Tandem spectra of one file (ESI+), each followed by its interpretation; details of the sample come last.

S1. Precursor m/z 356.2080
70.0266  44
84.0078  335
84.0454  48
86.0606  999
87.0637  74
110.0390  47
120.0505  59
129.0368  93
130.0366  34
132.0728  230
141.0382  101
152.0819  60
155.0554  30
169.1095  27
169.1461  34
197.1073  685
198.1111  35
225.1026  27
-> Small ions: 152.0819 C7H10N3O+, 84.0078 C3H2NO2+. No formula scored well. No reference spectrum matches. RT 3.2 min.

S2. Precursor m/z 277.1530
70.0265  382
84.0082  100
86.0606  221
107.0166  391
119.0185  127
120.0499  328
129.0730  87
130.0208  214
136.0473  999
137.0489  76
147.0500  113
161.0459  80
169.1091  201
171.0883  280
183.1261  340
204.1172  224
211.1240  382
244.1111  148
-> Small ions: 86.0606 C4H8NO+, 84.0082 C3H2NO2+. No formula scored well. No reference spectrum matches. RT 2.6 min.

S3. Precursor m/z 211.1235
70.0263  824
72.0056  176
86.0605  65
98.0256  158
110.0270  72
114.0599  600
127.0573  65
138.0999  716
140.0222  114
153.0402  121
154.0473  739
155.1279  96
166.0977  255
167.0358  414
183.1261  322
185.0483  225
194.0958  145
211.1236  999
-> Losses from the precursor: NH3 to 194.0958. No formula scored well. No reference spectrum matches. RT 2.7 min.

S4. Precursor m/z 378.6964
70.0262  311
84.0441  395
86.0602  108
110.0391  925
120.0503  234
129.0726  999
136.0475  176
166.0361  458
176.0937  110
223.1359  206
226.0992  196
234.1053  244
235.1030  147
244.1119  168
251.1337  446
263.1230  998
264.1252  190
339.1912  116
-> Small ions: 86.0602 C4H8NO+, 84.0441 C4H6NO+. No formula scored well. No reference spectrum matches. RT 2.5 min.

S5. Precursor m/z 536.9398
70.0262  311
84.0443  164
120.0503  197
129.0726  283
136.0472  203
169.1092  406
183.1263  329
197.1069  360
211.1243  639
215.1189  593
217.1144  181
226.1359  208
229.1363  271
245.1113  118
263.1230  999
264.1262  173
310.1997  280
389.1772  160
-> Small ions: 84.0443 C4H6NO+. No formula scored well. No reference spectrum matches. RT 3.2 min.

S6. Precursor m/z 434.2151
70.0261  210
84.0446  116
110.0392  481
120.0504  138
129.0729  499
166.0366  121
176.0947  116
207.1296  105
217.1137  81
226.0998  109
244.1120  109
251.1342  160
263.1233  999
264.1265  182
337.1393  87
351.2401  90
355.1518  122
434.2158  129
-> Small ions: 84.0446 C4H6NO+. No formula scored well. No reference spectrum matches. RT 2.7 min.

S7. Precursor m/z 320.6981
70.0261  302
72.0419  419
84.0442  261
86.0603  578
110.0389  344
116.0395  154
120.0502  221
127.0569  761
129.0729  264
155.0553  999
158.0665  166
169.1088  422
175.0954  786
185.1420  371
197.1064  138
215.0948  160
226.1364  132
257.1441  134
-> Small ions: 86.0603 C4H8NO+, 84.0442 C4H6NO+. No formula scored well. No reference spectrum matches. RT 2.4 min.

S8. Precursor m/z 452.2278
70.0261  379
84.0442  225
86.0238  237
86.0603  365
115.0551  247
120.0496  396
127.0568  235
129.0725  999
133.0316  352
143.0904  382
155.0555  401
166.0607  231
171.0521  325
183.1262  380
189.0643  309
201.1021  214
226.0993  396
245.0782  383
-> Small ions: 166.0607 C7H8N3O2+, 86.0603 C4H8NO+, 86.0238 C3H4NO2+, 84.0442 C4H6NO+. No formula scored well. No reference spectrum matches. RT 2.4 min.

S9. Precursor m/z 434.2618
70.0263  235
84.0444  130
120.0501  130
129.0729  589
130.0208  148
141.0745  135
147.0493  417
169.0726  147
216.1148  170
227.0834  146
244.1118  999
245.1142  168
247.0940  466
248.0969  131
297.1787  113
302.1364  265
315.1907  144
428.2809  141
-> Small ions: 84.0444 C4H6NO+. No formula scored well. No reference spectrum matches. RT 2.6 min.

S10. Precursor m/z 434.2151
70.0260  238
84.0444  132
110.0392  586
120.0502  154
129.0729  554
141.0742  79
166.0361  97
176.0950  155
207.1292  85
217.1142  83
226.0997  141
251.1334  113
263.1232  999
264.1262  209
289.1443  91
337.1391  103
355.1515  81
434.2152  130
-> Small ions: 84.0444 C4H6NO+. No formula scored well. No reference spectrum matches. RT 2.7 min.

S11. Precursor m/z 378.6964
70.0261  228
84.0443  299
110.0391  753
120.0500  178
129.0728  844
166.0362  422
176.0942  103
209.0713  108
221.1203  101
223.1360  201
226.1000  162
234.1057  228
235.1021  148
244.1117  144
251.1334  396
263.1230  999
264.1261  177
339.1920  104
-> Small ions: 84.0443 C4H6NO+. No formula scored well. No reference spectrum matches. RT 2.5 min.

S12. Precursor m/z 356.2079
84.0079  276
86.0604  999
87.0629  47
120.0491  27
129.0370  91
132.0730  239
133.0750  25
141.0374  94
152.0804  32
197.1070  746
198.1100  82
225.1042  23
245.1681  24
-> Small ions: 86.0604 C4H8NO+, 84.0079 C3H2NO2+. No formula scored well. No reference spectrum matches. RT 3.2 min.

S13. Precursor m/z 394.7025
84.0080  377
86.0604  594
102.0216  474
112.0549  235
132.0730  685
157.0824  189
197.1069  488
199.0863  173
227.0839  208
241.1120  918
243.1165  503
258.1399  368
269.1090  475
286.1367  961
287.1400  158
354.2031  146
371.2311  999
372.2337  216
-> Small ions: 86.0604 C4H8NO+, 84.0080 C3H2NO2+. No formula scored well. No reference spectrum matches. RT 2.5 min.

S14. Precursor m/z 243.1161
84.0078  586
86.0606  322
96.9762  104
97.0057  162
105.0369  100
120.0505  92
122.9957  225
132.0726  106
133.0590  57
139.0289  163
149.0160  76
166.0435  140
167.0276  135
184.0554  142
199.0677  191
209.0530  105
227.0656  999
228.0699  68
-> Small ions: 86.0606 C4H8NO+, 84.0078 C3H2NO2+. No formula scored well. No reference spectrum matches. RT 2.5 min.

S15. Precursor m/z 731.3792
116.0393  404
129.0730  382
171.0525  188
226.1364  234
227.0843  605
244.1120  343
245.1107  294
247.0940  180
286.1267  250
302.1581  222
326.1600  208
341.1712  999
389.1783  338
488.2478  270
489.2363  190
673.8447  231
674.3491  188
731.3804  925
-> No formula scored well. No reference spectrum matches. RT 2.9 min.

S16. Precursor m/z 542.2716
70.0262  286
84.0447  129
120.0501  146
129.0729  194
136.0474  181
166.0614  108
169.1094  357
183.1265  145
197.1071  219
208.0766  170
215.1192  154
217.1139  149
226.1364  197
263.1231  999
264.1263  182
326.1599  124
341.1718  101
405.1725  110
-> Small ions: 84.0447 C4H6NO+. No formula scored well. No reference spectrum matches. RT 3.0 min.

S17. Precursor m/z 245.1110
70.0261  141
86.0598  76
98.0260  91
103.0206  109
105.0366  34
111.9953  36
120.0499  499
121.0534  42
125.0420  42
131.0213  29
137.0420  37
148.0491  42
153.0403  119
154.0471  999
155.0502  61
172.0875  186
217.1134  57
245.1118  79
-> Losses from the precursor: C3H9NO2 to 154.0471. Small ions: 86.0598 C4H8NO+. No formula scored well. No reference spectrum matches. RT 2.9 min.

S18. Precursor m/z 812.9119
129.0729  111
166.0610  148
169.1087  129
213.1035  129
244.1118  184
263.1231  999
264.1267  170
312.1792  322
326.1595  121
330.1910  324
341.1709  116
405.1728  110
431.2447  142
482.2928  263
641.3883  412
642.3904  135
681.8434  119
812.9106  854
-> Small ions: 169.1087 C7H13N4O+. No formula scored well. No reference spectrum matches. RT 3.0 min.

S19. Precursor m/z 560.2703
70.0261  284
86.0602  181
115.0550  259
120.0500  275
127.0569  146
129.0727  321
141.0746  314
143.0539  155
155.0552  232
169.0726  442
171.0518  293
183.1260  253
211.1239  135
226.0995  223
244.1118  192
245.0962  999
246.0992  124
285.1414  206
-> Small ions: 86.0602 C4H8NO+. No formula scored well. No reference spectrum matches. RT 2.7 min.

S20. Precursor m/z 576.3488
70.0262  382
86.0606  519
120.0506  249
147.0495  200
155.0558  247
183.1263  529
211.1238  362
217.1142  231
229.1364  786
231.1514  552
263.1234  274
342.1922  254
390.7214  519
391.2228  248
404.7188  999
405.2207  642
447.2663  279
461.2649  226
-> Small ions: 86.0606 C4H8NO+. No formula scored well. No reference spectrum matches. RT 3.4 min.

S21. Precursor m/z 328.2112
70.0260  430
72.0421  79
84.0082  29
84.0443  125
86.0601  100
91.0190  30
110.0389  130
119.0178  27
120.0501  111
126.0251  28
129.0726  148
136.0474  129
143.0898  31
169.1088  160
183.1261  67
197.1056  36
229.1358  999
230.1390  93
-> Small ions: 169.1088 C7H13N4O+, 86.0601 C4H8NO+, 84.0443 C4H6NO+. No formula scored well. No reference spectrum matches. RT 2.4 min.

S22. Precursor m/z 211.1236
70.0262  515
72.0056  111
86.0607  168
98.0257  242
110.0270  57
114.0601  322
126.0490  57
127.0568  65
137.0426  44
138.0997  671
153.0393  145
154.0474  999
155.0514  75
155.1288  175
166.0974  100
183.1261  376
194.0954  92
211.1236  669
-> No formula scored well. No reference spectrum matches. RT 2.7 min.

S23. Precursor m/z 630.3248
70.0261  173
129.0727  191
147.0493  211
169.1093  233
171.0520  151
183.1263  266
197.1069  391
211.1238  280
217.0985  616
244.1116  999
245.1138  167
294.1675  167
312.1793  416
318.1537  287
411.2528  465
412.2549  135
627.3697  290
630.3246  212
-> No formula scored well. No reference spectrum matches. RT 2.5 min.

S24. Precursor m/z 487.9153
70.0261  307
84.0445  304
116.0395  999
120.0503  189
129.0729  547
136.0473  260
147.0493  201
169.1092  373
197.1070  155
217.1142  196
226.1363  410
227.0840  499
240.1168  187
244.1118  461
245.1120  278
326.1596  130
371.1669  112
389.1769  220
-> Small ions: 84.0445 C4H6NO+. No formula scored well. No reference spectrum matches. RT 2.9 min.

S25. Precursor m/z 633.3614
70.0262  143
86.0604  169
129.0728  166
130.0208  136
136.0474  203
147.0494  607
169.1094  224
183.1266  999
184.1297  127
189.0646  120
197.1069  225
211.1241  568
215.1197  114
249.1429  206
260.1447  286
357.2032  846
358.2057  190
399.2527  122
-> Small ions: 86.0604 C4H8NO+. No formula scored well. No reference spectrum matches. RT 2.7 min.

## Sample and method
Sample origin: Staphylococcus sp.
Mass spectrometer: impact HD
Material: culture extract of skin isolate
Extract: SPE HLB, 100% MeOH elution
Setting: human skin isolate
Medium: TSB
Title: Human Skin Microbiome Isolates
Keywords: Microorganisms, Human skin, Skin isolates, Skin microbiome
